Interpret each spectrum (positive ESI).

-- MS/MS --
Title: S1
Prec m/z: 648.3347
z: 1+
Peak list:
82.0655   5 "C5H8N+"
84.0814   10 "C5H10N+"
99.1109   4
156.1037   28
173.1304   6
219.1367   33
238.7625   5
262.2569   9
264.2718   31
299.1379   66 "C14H21NO6+•"
315.0994   6
427.1549   7 "C18H28NaO10+"
458.5009   5
472.3029   100 "C26H43NNaO5+ (loss of C6H8O6)"
473.3089   37
648.3409   19 "precursor"
Interpretation: C32H51NNaO11+; most likely C32H51NO11 as [M+Na]+. No structure assigned. Class: Steroids and steroid derivatives. A better scan would help confirm this. Observed at 3.9 min.
Candidates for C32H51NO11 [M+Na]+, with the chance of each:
- Glycochenodeoxycholic acid 3-glucuronide, CC(CCC(=O)NCC(=O)O)C1CCC2C3C(O)CC4CC(OC5OC(C(=O)O)C(O)C(O)C5O)CCC4(C)C3CCC12C 0.11
- CC(CCC(=O)NCC(=O)O)C1CCC2C3CCC4CC(OC5OC(C(=O)O)C(O)C(O)C5O)CCC4(C)C3CC(O)C12C (in silico) 0.08
- none of these 0.81

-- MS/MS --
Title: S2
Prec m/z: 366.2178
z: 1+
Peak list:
94.0649   5 "C6H8N+"
119.0604   9 "C7H7N2+"
134.0600   13 "C8H8NO+"
212.1181   75 "C13H14N3+ (loss of C9H14O2)"
213.1215   14
250.1333   5 "C16H16N3+ (loss of C6H12O2)"
348.2066   18 "C22H26N3O+ (loss of H2O)"
349.2101   7
366.2173   100 "precursor"
Interpretation: C22H28N3O2+; most likely C22H27N3O2 as [M+H]+. No structure assigned. Observed at 3.9 min.

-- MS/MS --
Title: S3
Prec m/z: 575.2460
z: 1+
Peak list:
51.9482   6
81.0703   9 "C6H9+"
104.1073   13
134.1148   7
153.1269   7 "C10H17O+"
233.2466   7
236.8869   7
255.2086   7
381.2109   38 "C17H33O9+ (loss of C11H7NaO2)"
382.2123   7
399.2142   100 "C22H32NaO5+ (loss of C6H8O6)"
400.2219   28
401.2339   16 "C24H33O5+ (loss of C4H7NaO6)"
454.2965   12
Interpretation: C28H40NaO11+; most likely C28H40O11 as [M+Na]+. No structure assigned. Observed at 3.9 min.

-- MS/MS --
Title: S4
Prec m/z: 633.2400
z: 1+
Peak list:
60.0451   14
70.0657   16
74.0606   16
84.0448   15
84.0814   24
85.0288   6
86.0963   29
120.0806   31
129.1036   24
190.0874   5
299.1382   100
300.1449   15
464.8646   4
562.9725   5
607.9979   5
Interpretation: Small ions: 120.0806 C8H10N+, 86.0963 C5H12N+, 85.0288 C4H5O2+, 84.0814 C5H10N+, 84.0448 C4H6NO+, 74.0606 C3H8NO+, 70.0657 C4H8N+, 60.0451 C2H6NO+. Formula: undetermined. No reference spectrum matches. Observed at 4.0 min.

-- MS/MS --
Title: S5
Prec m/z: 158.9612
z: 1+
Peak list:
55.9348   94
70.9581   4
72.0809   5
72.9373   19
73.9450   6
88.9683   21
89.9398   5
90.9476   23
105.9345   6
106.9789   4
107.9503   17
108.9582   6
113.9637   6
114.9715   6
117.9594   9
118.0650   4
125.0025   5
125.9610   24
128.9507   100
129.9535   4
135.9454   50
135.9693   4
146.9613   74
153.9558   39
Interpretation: Likely inorganic or metal-containing ion. Observed at 4.0 min.

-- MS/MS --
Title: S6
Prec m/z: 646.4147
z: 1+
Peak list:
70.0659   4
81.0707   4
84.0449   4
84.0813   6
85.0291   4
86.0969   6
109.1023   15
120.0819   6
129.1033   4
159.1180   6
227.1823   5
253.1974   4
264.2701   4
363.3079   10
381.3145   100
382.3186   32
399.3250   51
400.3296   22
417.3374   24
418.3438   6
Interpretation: Ion formula probably C33H60NO11+. Observed at 4.0 min.

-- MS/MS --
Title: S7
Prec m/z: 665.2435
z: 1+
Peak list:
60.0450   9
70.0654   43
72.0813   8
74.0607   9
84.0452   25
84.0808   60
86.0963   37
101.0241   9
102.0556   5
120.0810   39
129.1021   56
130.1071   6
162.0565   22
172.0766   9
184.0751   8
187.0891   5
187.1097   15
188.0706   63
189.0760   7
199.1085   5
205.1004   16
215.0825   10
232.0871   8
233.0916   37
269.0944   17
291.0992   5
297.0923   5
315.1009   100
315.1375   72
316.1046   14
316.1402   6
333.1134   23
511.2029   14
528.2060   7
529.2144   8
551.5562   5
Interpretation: Small ions: 120.0810 C8H10N+, 102.0556 C4H8NO2+, 101.0241 C4H5O3+, 86.0963 C5H12N+, 84.0808 C5H10N+, 84.0452 C4H6NO+, 74.0607 C3H8NO+, 72.0813 C4H10N+, 70.0654 C4H8N+, 60.0450 C2H6NO+. Formula: undetermined. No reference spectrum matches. Observed at 4.0 min.

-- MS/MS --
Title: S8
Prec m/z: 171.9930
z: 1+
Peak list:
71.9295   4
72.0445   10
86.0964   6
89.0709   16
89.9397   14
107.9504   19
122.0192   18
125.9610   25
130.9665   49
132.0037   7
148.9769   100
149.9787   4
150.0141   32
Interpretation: Likely inorganic or metal-containing ion. Observed at 4.0 min.

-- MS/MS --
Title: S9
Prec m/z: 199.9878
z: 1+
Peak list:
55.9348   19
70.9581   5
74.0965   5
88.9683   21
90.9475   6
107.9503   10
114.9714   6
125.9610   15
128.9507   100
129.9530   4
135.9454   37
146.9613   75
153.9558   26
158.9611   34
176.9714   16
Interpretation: Likely inorganic or metal-containing ion. Observed at 4.0 min.

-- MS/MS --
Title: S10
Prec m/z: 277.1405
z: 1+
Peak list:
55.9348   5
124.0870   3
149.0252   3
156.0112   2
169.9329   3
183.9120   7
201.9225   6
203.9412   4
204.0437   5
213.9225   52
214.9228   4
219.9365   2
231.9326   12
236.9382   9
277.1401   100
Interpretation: Ion formula probably C14H22NaO4+. This ion alone may not settle the call. Observed at 4.0 min.

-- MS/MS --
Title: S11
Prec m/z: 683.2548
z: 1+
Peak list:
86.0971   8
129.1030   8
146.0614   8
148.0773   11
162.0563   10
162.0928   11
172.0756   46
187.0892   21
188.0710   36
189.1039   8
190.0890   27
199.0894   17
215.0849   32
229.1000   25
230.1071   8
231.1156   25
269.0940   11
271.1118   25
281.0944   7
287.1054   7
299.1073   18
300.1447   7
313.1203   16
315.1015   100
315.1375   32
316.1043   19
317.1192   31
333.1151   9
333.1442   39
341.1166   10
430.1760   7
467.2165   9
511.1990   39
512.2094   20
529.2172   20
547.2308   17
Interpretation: Small ions: 129.1030 C6H13N2O+, 86.0971 C5H12N+. Formula: undetermined. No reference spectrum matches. Observed at 4.0 min.

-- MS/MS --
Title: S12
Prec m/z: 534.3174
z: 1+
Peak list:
86.0963   14 "C5H12N+"
104.1069   100 "C5H14NO+"
146.9816   14 "C2H5NaO4P+"
184.0739   13
351.2561   8
475.2423   28 "C21H41NaO8P+ (loss of C3H9N)"
476.2552   11
Interpretation: A weak lead: LPC 16:0;O, C24H50NO8P, [M+Na]+. Observed at 4.1 min.

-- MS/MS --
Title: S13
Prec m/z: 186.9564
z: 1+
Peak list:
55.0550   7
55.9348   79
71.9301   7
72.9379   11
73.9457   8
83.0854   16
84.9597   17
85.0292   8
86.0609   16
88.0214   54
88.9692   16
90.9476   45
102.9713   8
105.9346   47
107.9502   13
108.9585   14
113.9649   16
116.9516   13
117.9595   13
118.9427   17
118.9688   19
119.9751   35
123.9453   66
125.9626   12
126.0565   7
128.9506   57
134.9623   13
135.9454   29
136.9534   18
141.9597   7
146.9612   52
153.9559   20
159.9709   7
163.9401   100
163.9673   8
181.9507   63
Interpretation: Likely inorganic or metal-containing ion. Observed at 4.1 min.

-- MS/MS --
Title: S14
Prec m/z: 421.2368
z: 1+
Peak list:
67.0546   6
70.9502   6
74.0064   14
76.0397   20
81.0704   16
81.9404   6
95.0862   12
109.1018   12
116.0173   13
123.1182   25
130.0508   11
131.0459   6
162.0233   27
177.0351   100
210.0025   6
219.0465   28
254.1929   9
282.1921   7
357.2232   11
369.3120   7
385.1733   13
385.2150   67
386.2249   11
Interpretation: Precursor loses 2 H2O to 385.2150. Small ions: 109.1018 C8H13+, 95.0862 C7H11+, 81.0704 C6H9+, 76.0397 C2H6NO2+, 67.0546 C5H7+. Formula: undetermined. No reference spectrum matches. Observed at 4.1 min.

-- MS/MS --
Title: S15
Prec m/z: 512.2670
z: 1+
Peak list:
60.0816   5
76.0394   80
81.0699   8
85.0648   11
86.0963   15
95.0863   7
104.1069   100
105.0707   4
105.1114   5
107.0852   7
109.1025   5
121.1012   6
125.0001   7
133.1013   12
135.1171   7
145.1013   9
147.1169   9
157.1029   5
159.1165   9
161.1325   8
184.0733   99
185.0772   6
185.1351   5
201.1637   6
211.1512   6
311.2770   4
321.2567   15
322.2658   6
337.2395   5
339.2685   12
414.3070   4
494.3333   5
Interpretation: Candidate ion formulas, none certain: C26H42NO7S+, score 0.52. Under C26H42NO7S+: assigned ions: 339.2685 C24H35O+, 321.2567 C24H33+, 311.2770 C20H39S+, 211.1512 C13H23S+, 201.1637 C15H21+, 185.1351 C11H21S+, 161.1325 C12H17+, 159.1165 C12H15+, 147.1169 C11H15+, 145.1013 C11H13+, 135.1171 C10H15+, 133.1013 C10H13+, 121.1012 C9H13+, 107.0852 C8H11+, 105.0707 C8H9+, 104.1069 C5H14NO+, 95.0863 C7H11+, 86.0963 C5H12N+, 85.0648 C5H9O+, 81.0699 C6H9+, 76.0394 C2H6NO2+, 60.0816 C3H10N+. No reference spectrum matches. Observed at 4.1 min.

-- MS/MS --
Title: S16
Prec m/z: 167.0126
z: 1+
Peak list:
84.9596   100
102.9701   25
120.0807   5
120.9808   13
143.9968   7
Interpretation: Likely inorganic or metal-containing ion. Observed at 4.1 min.

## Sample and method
Species: Homo sapiens
Instrument: Q Exactive
Preparation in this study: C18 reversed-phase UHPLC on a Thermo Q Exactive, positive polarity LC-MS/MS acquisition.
Method: C18 RP-UHPLC, positive mode, Q Exactive
Material: blood plasma
Study: ONR HumanStudy
